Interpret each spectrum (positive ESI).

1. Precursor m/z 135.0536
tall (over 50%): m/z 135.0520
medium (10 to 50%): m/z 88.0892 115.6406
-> Best ion formula, uncertain: C5H8N2NaO+. This ion alone may not settle the call. tR 0.8 min.

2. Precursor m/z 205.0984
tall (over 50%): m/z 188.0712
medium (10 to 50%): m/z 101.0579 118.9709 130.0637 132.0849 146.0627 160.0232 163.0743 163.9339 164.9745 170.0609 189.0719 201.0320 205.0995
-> [M+H]+ of C11H12N2O2; best candidate, uncertain: 2-(1H-indol-3-ylmethylamino)acetic acid, O=C(O)CNCc1c[nH]c2ccccc12. tR 0.9 min.

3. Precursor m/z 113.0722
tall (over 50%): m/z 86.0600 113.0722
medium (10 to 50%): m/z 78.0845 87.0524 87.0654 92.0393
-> Ion C5H9N2O+, likely [M+H]+ of C5H8N2O; structure open. tR 1.0 min.

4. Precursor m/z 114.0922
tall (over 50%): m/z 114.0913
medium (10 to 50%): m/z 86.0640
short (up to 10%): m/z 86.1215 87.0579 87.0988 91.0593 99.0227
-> Best ion formula, uncertain: C6H12NO+. tR 1.1 min.

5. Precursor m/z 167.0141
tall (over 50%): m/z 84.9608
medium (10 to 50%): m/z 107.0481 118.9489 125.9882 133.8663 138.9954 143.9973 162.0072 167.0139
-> Likely calcium adduct ion: CaC5H7N2O2+. This scan alone may not settle the call. tR 1.2 min.

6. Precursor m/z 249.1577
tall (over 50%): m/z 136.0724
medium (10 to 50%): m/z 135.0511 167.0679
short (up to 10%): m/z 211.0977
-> Best ion formula, uncertain: C12H22N2NaO2+. This ion alone may not settle the call. tR 1.2 min.
Annotated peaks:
136.0724 = C6H11NNaO+

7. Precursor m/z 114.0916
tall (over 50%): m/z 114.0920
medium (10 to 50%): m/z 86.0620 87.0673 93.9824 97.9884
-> Ion formula C6H12NO+; adduct and structure open. This scan alone may not settle the call. tR 1.8 min.

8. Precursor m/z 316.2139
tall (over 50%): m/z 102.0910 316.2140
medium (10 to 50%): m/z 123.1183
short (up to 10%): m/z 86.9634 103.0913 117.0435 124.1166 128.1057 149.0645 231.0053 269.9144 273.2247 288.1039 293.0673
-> Best ion formula, uncertain: C16H30NO5+. This scan alone may not settle the call. tR 2.3 min.
Structure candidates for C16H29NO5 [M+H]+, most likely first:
0.21 COC(=O)CCC(=O)OCCN1C(C)(C)CC(O)CC1(C)C
0.04 C=C(CC(=O)OC)OOCCN1C(C)(C)CC(O)CC1(C)C
0.75 something else
Annotated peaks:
102.0910 = C5H12NO+
316.2140 = C16H30NO5+ precursor

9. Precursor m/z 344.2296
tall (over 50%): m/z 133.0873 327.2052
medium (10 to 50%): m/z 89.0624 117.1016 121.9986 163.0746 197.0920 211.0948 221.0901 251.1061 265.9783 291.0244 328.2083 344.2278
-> Best ion formula, uncertain: C14H34NO8+. This ion alone may not settle the call. tR 2.4 min.

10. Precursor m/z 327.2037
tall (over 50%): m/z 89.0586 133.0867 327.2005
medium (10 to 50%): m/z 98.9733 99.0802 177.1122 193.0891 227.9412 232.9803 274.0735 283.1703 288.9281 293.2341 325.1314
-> [M+H]+ of C14H30O8; best candidate, uncertain: heptaethylene glycol, OCCOCCOCCOCCOCCOCCOCCO. tR 2.4 min.

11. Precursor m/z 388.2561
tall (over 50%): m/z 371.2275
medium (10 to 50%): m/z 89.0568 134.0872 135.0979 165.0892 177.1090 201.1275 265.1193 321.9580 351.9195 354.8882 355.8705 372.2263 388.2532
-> Best ion formula, uncertain: C16H38NO9+. This spectrum alone may not be enough to confirm it. Some main peaks are unassigned, so the spectrum may be mixed. tR 2.6 min.

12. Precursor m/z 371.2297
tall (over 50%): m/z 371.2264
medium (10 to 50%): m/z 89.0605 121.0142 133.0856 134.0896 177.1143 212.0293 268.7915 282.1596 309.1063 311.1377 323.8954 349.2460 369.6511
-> Best ion formula, uncertain: C16H35O9+. Some main peaks are unassigned, so the spectrum may be mixed. tR 2.6 min.

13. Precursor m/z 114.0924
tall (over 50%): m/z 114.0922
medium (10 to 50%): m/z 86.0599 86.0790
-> Ion C6H12NO+, likely [M+H]+ of C6H11NO; structure open. This scan alone may not settle the call. tR 2.7 min.
Structure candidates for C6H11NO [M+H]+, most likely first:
0.11 1-Ethyl-2-pyrrolidinone, CCN1CCCC1=O
0.89 something else
Annotated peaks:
86.0599 = C4H8NO+ (C2H4 lost)
114.0922 = C6H12NO+ precursor

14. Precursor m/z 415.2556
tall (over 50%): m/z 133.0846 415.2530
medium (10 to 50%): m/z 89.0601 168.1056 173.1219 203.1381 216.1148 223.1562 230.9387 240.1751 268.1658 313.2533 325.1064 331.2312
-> Ion formula C18H39O10+; adduct and structure open. This scan alone may not settle the call. tR 2.7 min.

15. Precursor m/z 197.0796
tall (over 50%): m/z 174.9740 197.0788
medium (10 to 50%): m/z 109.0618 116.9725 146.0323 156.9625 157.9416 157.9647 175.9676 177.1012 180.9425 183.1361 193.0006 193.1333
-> Ion formula C8H14NaO4+; adduct and structure open. This ion alone may not settle the call. Some main peaks are unassigned, so the spectrum may be mixed. tR 2.8 min.

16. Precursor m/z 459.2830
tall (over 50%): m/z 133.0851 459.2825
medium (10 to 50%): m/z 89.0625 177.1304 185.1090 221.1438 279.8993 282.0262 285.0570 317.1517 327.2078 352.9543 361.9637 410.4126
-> Best ion formula, uncertain: C20H43O11+. This scan alone may not settle the call. Some main peaks are unassigned, so the spectrum may be mixed. tR 2.8 min.

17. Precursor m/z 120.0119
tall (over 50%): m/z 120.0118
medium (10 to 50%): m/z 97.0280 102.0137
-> Best ion formula, uncertain: C3H6NO2S+. This scan alone may not settle the call. tR 2.9 min.

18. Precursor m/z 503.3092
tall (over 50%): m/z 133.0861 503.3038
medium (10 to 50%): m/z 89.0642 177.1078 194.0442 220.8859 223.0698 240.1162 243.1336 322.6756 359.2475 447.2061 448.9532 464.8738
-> Ion formula C22H47O12+; adduct and structure open. This scan alone may not settle the call. Some main peaks are unassigned, so the spectrum may be mixed. tR 2.9 min.

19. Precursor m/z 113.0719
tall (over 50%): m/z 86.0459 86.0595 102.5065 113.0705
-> Best ion formula, uncertain: C5H9N2O+. This scan alone may not settle the call. tR 2.9 min.

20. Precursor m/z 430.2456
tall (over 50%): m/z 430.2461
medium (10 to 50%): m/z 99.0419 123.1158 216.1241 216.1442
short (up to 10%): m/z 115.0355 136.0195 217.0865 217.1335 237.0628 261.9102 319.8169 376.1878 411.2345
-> Best ion formula, uncertain: C21H36NO8+. This scan alone may not settle the call. tR 3.1 min.

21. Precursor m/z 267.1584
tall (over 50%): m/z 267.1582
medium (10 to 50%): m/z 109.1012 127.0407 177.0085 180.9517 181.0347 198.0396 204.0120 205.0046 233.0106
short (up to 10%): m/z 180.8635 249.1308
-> Best ion formula, uncertain: C13H24NaO4+. This scan alone may not settle the call. tR 3.1 min.

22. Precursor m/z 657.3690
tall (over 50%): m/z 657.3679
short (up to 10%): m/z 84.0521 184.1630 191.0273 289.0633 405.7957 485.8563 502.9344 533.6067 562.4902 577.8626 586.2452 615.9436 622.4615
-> Best ion formula, uncertain: C28H58NaO15+. This ion alone may not settle the call. tR 3.1 min.

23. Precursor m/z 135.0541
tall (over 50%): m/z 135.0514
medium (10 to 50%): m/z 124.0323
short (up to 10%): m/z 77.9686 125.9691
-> Best ion formula, uncertain: C5H8N2NaO+. This ion alone may not settle the call. tR 3.1 min.

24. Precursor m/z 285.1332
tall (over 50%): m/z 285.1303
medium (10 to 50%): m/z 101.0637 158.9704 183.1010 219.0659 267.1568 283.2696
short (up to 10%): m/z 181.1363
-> Best ion formula, uncertain: C12H22NaO6+. This ion alone may not settle the call. tR 3.1 min.

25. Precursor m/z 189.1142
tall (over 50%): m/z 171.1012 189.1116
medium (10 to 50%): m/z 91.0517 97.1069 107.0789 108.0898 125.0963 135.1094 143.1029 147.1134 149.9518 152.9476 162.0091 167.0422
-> Ion C9H17O4+, likely [M+H]+ of C9H16O4; structure open. tR 3.2 min.

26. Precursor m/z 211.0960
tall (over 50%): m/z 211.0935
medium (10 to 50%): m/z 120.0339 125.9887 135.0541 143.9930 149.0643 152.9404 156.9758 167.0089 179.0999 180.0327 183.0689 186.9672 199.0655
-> Ion formula C9H16NaO4+; adduct and structure open. This ion alone may not settle the call. Some main peaks are unassigned, so the spectrum may be mixed. tR 3.3 min.

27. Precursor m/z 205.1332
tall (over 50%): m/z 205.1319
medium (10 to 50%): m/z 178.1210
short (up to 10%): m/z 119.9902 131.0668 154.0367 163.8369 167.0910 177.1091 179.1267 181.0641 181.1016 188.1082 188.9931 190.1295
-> Best ion formula, uncertain: C10H18N2NaO+. This scan alone may not settle the call. tR 3.4 min.

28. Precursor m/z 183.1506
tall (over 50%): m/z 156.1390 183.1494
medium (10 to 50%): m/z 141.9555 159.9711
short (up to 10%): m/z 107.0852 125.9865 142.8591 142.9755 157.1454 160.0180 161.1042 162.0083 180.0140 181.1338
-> Best ion formula, uncertain: C10H19N2O+. tR 3.4 min.
Annotated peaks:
107.0852 = C8H11+ (C2H8N2O lost)
156.1390 = C9H18NO+ (HCN lost)
183.1494 = C10H19N2O+ precursor

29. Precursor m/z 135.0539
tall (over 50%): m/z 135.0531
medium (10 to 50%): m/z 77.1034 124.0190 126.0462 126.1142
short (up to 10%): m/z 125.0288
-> Best ion formula, uncertain: C5H8N2NaO+. This ion alone may not settle the call. tR 3.7 min.

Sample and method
Organism: Homo sapiens
MS platform: maXis
Clinical group: healthy
Extract: ethanol-water (1:1)
Method: C18 reverse phase, ESI positive, maXis
Material: hand skin swab
Project: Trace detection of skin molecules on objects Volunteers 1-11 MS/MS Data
